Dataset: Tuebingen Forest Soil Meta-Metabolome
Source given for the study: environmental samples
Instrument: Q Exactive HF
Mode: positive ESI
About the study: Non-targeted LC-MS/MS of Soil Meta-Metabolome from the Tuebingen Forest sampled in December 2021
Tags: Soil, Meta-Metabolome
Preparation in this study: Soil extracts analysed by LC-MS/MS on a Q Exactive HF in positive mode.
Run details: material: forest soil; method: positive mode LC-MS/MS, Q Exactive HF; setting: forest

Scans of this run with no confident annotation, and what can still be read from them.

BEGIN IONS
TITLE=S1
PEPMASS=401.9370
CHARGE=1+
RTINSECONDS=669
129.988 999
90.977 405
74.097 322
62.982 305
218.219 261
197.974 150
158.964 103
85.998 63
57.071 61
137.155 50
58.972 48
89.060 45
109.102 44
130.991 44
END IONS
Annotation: Likely inorganic or metal-containing ion. Estimated probability 0.80.

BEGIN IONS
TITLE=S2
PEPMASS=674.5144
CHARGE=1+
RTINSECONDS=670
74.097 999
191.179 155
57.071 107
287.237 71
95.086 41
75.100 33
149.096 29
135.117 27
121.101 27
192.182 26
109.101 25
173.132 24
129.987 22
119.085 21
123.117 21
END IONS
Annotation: Candidate ion formulas, none certain: C44H68NO4+ (69% of fragment height). If C44H68NO4+: fragments: 287.237 C20H31O+, 191.179 C14H23+, 95.086 C7H11+, 74.097 C4H12N+, 57.071 C4H9+.

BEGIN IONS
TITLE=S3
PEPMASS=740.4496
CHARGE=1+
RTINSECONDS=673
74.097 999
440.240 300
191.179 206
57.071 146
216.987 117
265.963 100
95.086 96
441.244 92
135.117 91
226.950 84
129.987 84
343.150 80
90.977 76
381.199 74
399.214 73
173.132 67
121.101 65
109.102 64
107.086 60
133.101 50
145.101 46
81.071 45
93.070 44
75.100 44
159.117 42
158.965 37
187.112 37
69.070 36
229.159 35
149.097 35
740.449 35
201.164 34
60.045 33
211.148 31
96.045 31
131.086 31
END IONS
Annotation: Fragments with one fitting formula: 173.132 C13H17+, 109.102 C8H13+, 107.086 C8H11+, 95.086 C7H11+, 74.097 C4H12N+.

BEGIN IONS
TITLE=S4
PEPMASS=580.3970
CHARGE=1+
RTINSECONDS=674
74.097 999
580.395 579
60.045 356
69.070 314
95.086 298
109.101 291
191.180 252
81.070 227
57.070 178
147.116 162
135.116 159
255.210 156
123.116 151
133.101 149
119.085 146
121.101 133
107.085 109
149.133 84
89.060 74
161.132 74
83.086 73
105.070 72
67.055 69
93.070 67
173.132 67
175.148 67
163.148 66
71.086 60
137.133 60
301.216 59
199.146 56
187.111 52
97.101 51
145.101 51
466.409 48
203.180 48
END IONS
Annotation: Fragments with one fitting formula: 173.132 C13H17+, 163.148 C12H19+, 161.132 C12H17+, 149.133 C11H17+, 145.101 C11H13+, 137.133 C10H17+, 109.101 C8H13+, 107.085 C8H11+, 105.070 C8H9+, 97.101 C7H13+, 95.086 C7H11+, 93.070 C7H9+, 89.060 C4H9O2+, 83.086 C6H11+, 81.070 C6H9+, 74.097 C4H12N+, 71.086 C5H11+, 57.070 C4H9+.

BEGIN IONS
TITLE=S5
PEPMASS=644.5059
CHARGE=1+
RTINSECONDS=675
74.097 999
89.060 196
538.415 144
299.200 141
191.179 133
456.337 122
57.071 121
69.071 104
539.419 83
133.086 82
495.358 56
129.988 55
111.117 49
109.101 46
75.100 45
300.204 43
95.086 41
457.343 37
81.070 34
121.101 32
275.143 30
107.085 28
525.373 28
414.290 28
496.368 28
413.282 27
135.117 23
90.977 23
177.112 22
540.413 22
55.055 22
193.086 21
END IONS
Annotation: Fragments with one fitting formula: 89.060 C4H9O2+. Commonly read as 89.060 (polyethylene glycol unit), though other structures fit.

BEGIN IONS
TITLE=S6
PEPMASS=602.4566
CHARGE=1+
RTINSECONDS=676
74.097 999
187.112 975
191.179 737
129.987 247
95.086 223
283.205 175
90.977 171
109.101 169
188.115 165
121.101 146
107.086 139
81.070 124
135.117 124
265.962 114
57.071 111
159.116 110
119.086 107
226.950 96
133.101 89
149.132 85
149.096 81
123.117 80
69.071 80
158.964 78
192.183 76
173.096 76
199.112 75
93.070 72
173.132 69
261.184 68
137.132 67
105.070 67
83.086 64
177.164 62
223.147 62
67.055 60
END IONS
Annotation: Fragments with one fitting formula: 173.132 C13H17+, 149.132 C11H17+, 149.096 C10H13O+, 123.117 C9H15+, 119.086 C9H11+, 109.101 C8H13+, 107.086 C8H11+, 105.070 C8H9+, 95.086 C7H11+, 93.070 C7H9+, 83.086 C6H11+, 81.070 C6H9+.

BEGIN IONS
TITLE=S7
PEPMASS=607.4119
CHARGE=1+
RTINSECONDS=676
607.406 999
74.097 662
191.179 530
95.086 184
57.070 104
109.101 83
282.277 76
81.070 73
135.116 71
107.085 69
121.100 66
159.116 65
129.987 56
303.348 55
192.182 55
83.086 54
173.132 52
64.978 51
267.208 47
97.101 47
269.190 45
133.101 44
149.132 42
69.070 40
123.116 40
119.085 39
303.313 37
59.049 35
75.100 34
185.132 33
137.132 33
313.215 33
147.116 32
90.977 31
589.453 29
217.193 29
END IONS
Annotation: Fragments with one fitting formula: 107.085 C8H11+, 97.101 C7H13+, 95.086 C7H11+, 83.086 C6H11+, 81.070 C6H9+, 69.070 C5H9+, 59.049 C3H7O+, 57.070 C4H9+.

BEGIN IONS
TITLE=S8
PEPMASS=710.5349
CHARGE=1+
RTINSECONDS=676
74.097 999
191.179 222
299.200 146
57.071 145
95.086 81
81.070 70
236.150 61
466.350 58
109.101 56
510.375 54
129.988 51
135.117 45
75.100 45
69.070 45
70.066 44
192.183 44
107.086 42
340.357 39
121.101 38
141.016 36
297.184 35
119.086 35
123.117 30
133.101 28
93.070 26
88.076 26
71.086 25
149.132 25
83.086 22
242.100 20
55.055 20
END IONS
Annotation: Best ion formula, uncertain: C44H72NO6+. Estimated probability 0.59.
Peak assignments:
299.200 C20H27O2+
236.150 C10H22NO5+
191.179 C14H23+
109.101 C8H13+
107.086 C8H11+
95.086 C7H11+
81.070 C6H9+
69.070 C5H9+
57.071 C4H9+

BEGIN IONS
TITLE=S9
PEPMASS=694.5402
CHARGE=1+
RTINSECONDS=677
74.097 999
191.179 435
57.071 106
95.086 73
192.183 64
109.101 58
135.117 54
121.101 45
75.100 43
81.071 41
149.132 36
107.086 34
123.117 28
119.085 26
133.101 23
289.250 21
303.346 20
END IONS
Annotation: Best ion formula, uncertain: C44H72NO5+. Estimated probability 0.53.
Peak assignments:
191.179 C14H23+
109.101 C8H13+
95.086 C7H11+
81.071 C6H9+
74.097 C4H12N+
57.071 C4H9+

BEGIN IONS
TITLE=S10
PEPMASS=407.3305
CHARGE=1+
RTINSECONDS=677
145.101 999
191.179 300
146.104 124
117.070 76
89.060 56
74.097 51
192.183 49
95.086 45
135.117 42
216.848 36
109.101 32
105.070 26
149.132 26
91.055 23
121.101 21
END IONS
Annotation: Best ion formula, uncertain: C29H43O+. Another ion of the same compound would help confirm this. Estimated probability 0.79.
Peak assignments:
191.179 C14H23+
145.101 C11H13+
117.070 C9H9+
95.086 C7H11+

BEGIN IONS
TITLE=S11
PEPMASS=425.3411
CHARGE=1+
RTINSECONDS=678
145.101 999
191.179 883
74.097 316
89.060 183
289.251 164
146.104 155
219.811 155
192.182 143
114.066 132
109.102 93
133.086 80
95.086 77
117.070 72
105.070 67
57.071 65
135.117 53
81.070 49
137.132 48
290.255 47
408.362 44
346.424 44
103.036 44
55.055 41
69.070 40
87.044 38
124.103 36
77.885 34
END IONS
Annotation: Best ion formula, uncertain: C29H45O2+. Estimated probability 0.82.
Peak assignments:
191.179 C14H23+
145.101 C11H13+
137.132 C10H17+
117.070 C9H9+
109.102 C8H13+
105.070 C8H9+
95.086 C7H11+
81.070 C6H9+
57.071 C4H9+
55.055 C4H7+

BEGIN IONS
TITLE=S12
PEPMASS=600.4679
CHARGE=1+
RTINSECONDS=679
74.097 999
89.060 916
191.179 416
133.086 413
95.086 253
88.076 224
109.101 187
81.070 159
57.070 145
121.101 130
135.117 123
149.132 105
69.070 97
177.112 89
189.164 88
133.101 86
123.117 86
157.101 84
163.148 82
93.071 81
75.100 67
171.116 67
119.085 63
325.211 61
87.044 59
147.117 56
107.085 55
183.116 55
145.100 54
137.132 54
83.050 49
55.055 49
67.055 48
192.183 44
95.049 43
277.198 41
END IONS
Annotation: Best ion formula, uncertain: C30H66NO10+. Estimated probability 0.89.
Peak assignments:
191.179 C14H23+
189.164 C14H21+
183.116 C14H15+
177.112 C8H17O4+
171.116 C13H15+
163.148 C12H19+
157.101 C12H13+
149.132 C11H17+
147.117 C11H15+
145.100 C11H13+
137.132 C10H17+
123.117 C9H15+
119.085 C9H11+
109.101 C8H13+
107.085 C8H11+
95.086 C7H11+
95.049 C6H7O+
93.071 C7H9+
89.060 C4H9O2+
87.044 C4H7O2+
83.050 C5H7O+
81.070 C6H9+
69.070 C5H9+
67.055 C5H7+
57.070 C4H9+
55.055 C4H7+

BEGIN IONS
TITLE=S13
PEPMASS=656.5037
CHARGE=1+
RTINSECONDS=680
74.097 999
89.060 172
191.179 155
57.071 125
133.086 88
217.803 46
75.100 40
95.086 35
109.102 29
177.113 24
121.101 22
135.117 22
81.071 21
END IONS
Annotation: Fragments with one fitting formula: 89.060 C4H9O2+. Commonly read as 89.060 (polyethylene glycol unit), though other structures fit.

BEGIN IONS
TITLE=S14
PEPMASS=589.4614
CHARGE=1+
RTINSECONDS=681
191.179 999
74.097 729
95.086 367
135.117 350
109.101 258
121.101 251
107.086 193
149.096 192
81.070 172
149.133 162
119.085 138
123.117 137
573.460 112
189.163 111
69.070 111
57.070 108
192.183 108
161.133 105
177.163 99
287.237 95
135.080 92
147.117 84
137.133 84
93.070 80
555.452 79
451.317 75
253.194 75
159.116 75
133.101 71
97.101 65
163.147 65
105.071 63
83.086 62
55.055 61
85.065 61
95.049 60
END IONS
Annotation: C40H61O3+; most likely C40H60O3 as [M+H]+. No structure assigned. Estimated probability 0.81.
Peak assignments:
287.237 C20H31O+
253.194 C19H25+
191.179 C14H23+
177.163 C13H21+
163.147 C12H19+
161.133 C12H17+
159.116 C12H15+
149.133 C11H17+
149.096 C10H13O+
147.117 C11H15+
137.133 C10H17+
135.080 C9H11O+
123.117 C9H15+
119.085 C9H11+
109.101 C8H13+
107.086 C8H11+
105.071 C8H9+
97.101 C7H13+
95.086 C7H11+
95.049 C6H7O+
93.070 C7H9+
85.065 C5H9O+
83.086 C6H11+
81.070 C6H9+
69.070 C5H9+
57.070 C4H9+
55.055 C4H7+

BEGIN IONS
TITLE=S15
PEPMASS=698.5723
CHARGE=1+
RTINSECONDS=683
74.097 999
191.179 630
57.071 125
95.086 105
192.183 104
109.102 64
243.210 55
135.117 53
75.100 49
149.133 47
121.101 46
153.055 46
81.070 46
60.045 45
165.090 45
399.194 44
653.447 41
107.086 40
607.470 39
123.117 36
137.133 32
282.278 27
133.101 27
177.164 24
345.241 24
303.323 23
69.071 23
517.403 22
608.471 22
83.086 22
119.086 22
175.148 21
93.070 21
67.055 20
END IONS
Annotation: Fragments with one fitting formula: 109.102 C8H13+, 95.086 C7H11+.

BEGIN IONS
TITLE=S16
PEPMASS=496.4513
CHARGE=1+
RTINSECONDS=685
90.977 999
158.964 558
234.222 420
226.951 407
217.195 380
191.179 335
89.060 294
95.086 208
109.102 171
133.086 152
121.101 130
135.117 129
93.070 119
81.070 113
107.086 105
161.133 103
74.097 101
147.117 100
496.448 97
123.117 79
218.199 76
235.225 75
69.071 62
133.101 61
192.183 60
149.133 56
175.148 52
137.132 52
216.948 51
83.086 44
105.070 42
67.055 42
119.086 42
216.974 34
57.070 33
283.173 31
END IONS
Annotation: Fragments with one fitting formula: 161.133 C12H17+, 149.133 C11H17+, 147.117 C11H15+, 123.117 C9H15+, 109.102 C8H13+, 107.086 C8H11+, 95.086 C7H11+, 93.070 C7H9+, 89.060 C4H9O2+. Commonly read as 89.060 (polyethylene glycol unit), though other structures fit.
